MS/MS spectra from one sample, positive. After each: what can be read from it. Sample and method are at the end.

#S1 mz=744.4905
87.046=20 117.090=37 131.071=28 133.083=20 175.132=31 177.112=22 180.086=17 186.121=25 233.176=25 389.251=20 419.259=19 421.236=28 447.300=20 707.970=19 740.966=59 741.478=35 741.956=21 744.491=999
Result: Formula: undetermined. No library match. Retention 486 s.

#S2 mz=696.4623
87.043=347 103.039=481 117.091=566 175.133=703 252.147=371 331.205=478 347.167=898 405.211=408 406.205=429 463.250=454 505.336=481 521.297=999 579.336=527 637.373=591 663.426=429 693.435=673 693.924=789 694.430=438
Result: Fragments with one fitting formula: 117.091 C6H13O2+, 103.039 C4H7O3+, 87.043 C4H7O2+. Formula: undetermined. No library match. Retention 487 s.

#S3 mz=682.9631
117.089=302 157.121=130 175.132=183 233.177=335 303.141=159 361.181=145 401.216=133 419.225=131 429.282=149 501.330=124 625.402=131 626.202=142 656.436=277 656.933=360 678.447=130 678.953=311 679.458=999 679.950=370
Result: Formula: undetermined. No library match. Retention 491 s.

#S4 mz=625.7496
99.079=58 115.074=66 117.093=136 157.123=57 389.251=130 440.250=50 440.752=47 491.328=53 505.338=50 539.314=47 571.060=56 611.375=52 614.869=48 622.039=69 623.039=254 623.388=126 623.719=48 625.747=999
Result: Fragments with one fitting formula: 157.123 C9H17O2+. Formula: undetermined. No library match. Retention 525 s.

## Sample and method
Source: Mus musculus
Instrument: maXis
Sample: treatment: GOS in drinking water; method: C18 reverse phase, positive ESI LC-MS/MS; treatment stage: Treatment; material: feces; time: day of treatment: d4
Repository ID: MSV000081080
